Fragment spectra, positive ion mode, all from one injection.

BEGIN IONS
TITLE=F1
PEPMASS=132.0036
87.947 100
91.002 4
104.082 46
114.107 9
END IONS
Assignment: Likely inorganic or metal-containing ion. A better scan would help confirm this. (p = 0.78). Retention time: 93 s. Energy setting: 35.

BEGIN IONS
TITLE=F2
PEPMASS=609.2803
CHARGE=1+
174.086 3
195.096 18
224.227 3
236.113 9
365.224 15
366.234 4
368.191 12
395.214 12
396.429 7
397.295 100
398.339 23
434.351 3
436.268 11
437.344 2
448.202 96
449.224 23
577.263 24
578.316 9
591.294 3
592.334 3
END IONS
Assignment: Tentative composition C33H41N2O9+. (p = 0.84). Retention time: 95 s. Energy setting: 35.
Peaks: m/z 449.224 C30H29N2O2+ (C3H12O7 lost); m/z 368.191 C15H30NO9+; m/z 236.113 C9H18NO6+; m/z 195.096 C6H15N2O5+

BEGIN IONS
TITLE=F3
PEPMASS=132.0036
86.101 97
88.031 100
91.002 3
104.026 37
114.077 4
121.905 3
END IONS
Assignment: Likely inorganic or metal-containing ion. A better scan would help confirm this. (p = 0.78). Retention time: 95 s. Energy setting: 35.

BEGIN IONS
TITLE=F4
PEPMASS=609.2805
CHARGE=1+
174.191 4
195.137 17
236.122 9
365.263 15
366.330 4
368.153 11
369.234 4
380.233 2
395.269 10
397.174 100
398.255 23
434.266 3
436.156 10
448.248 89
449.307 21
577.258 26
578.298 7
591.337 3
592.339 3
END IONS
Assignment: [M+H]+ of C33H40N2O9; best candidate, uncertain: Reserpine, COC(=O)C1C2CC3c4[nH]c5cc(OC)ccc5c4CCN3CC2CC(OC(=O)c2cc(OC)c(OC)c(OC)c2)C1OC. A better scan would help confirm this. (p = 0.57). Retention time: 97 s. Energy setting: 35.
Peaks: m/z 577.258 C32H37N2O8+ (CH4O lost); m/z 449.307 C30H41O3+ (C3N2O6 lost); m/z 448.248 C28H34NO4+ (C5H7NO5 lost); m/z 436.156 C21H26NO9+ (C12H15N lost); m/z 397.174 C22H25N2O5+; m/z 195.137 C12H19O2+
Structure candidates for C33H40N2O9 [M+H]+, most likely first: 0.57 Reserpine, COC(=O)C1C2CC3c4[nH]c5cc(OC)ccc5c4CCN3CC2CC(OC(=O)c2cc(OC)c(OC)c(OC)c2)C1OC; 0.18 Methoserpidine, COC(=O)C1C2CC3c4[nH]c5ccc(OC)cc5c4CCN3CC2CC(OC(=O)c2cc(OC)c(OC)c(OC)c2)C1OC; 0.25 not listed

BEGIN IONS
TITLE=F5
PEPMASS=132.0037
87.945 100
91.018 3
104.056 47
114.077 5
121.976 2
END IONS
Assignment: Likely inorganic or metal-containing ion. A better scan would help confirm this. (p = 0.78). Retention time: 97 s. Energy setting: 35.

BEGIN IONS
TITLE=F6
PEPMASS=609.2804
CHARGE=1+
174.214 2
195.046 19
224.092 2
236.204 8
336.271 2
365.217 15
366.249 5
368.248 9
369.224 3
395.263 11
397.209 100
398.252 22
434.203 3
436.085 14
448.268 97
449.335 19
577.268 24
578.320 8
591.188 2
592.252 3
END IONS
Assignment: [M+H]+ of C33H40N2O9; best candidate, uncertain: Reserpine, COC(=O)C1C2CC3c4[nH]c5cc(OC)ccc5c4CCN3CC2CC(OC(=O)c2cc(OC)c(OC)c(OC)c2)C1OC. Retention time: 98 s. Energy setting: 35.

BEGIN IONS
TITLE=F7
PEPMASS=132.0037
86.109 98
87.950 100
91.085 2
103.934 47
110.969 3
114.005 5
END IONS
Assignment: Likely inorganic or metal-containing ion. (p = 0.80). Retention time: 99 s. Energy setting: 35.

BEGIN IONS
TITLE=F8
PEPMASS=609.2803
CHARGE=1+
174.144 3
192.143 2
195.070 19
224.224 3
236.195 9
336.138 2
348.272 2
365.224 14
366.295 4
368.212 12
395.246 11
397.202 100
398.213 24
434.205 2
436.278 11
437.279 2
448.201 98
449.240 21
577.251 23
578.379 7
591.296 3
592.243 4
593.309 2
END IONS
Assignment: [M+H]+ of C33H40N2O9; best candidate, uncertain: Reserpine, COC(=O)C1C2CC3c4[nH]c5cc(OC)ccc5c4CCN3CC2CC(OC(=O)c2cc(OC)c(OC)c(OC)c2)C1OC. (p = 0.56). Retention time: 100 s. Energy setting: 35.
Peaks: m/z 577.251 C32H37N2O8+ (CH4O lost); m/z 398.213 C27H28NO2+; m/z 397.202 C24H29O5+
Structure candidates for C33H40N2O9 [M+H]+, most likely first: 0.56 Reserpine, COC(=O)C1C2CC3c4[nH]c5cc(OC)ccc5c4CCN3CC2CC(OC(=O)c2cc(OC)c(OC)c(OC)c2)C1OC; 0.26 Methoserpidine, COC(=O)C1C2CC3c4[nH]c5ccc(OC)cc5c4CCN3CC2CC(OC(=O)c2cc(OC)c(OC)c(OC)c2)C1OC; 0.18 not listed

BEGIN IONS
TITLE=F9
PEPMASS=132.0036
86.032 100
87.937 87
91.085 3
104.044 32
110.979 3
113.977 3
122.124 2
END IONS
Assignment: Likely inorganic or metal-containing ion. A better scan would help confirm this. (p = 0.78). Retention time: 101 s. Energy setting: 35.

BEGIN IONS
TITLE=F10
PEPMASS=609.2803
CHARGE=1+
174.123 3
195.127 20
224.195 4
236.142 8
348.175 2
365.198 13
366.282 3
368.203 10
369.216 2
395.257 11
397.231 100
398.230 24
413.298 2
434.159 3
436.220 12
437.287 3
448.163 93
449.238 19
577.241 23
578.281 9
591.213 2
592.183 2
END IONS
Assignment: Tentative composition C33H41N2O9+. A better scan would help confirm this. (p = 0.88). Retention time: 102 s. Energy setting: 35.
Peaks: m/z 368.203 C26H26NO+; m/z 236.142 C17H18N+

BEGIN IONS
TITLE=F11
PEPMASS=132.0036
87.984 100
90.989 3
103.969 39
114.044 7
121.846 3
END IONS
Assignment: Likely inorganic or metal-containing ion. (p = 0.65). Retention time: 102 s. Energy setting: 35.

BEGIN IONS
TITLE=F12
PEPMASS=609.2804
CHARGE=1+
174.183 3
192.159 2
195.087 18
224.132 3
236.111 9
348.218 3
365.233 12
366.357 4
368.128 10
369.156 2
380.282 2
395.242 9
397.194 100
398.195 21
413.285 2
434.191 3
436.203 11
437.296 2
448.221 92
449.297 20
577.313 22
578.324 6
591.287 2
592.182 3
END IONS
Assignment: [M+H]+ of C33H40N2O9; best candidate, uncertain: Reserpine, COC(=O)C1C2CC3c4[nH]c5cc(OC)ccc5c4CCN3CC2CC(OC(=O)c2cc(OC)c(OC)c(OC)c2)C1OC. A better scan would help confirm this. (p = 0.51). Retention time: 104 s. Energy setting: 35.
Peaks: m/z 365.233 C21H33O5+; m/z 236.111 C9H18NO6+; m/z 195.087 C7H15O6+
Structure candidates for C33H40N2O9 [M+H]+, most likely first: 0.51 Reserpine, COC(=O)C1C2CC3c4[nH]c5cc(OC)ccc5c4CCN3CC2CC(OC(=O)c2cc(OC)c(OC)c(OC)c2)C1OC; 0.18 Methoserpidine, COC(=O)C1C2CC3c4[nH]c5ccc(OC)cc5c4CCN3CC2CC(OC(=O)c2cc(OC)c(OC)c(OC)c2)C1OC; 0.03 COC(=O)C1=C(OC)C(OC(=O)c2cc(OC)c(OC)c(OC)c2)CC2CN3CCC4c5ccc(OC)cc5NC4C3CC12; 0.28 not listed

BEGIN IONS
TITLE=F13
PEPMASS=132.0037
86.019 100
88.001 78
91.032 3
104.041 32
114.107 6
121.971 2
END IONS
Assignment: Likely inorganic or metal-containing ion. A better scan would help confirm this. (p = 0.78). Retention time: 104 s. Energy setting: 35.

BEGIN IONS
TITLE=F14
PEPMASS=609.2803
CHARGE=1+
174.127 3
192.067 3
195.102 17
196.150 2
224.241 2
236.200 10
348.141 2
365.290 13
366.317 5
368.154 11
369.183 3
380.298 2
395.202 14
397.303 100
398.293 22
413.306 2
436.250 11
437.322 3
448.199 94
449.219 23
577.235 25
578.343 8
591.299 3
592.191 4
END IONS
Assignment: Tentative composition C33H41N2O9+. A better scan would help confirm this. (p = 0.86). Retention time: 106 s. Energy setting: 35.
Peaks: m/z 236.200 C15H26NO+; m/z 195.102 C11H15O3+

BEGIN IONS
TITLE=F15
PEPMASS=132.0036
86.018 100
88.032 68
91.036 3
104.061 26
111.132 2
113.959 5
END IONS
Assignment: Likely inorganic or metal-containing ion. A better scan would help confirm this. (p = 0.78). Retention time: 106 s. Energy setting: 35.

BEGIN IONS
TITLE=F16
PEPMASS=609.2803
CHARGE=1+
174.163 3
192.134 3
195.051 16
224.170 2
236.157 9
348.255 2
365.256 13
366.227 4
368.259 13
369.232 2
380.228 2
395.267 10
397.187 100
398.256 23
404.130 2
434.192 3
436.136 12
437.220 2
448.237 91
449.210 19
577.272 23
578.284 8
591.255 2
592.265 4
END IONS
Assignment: [M+H]+ of C33H40N2O9; a weak lead is Methoserpidine, COC(=O)C1C2CC3c4[nH]c5ccc(OC)cc5c4CCN3CC2CC(OC(=O)c2cc(OC)c(OC)c(OC)c2)C1OC or something close to it. A better scan would help confirm this. (p = 0.50). Retention time: 107 s. Energy setting: 35.
Peaks: m/z 436.136 C24H22NO7+ (C9H19NO2 lost); m/z 397.187 C20H29O8+; m/z 368.259 C24H34NO2+; m/z 366.227 C20H32NO5+; m/z 195.051 C6H11O7+
Structure candidates for C33H40N2O9 [M+H]+, most likely first: 0.30 Reserpine, COC(=O)C1C2CC3c4[nH]c5cc(OC)ccc5c4CCN3CC2CC(OC(=O)c2cc(OC)c(OC)c(OC)c2)C1OC; 0.16 Methoserpidine, COC(=O)C1C2CC3c4[nH]c5ccc(OC)cc5c4CCN3CC2CC(OC(=O)c2cc(OC)c(OC)c(OC)c2)C1OC; 0.03 COC(=O)C1=C(OC)C(OC(=O)c2cc(OC)c(OC)c(OC)c2)CC2CN3CCC4c5ccc(OC)cc5NC4C3CC12; 0.51 not listed

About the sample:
Organism listed for the study: Cucurbita maxima
Acquired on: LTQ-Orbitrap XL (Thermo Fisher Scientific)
Sample: organism: Cucurbita maxima; tissue: fruit; isolate: KDRI2022_SE67_CM0001; treatment: raw
Project: LC-MS analysis of boiled squash
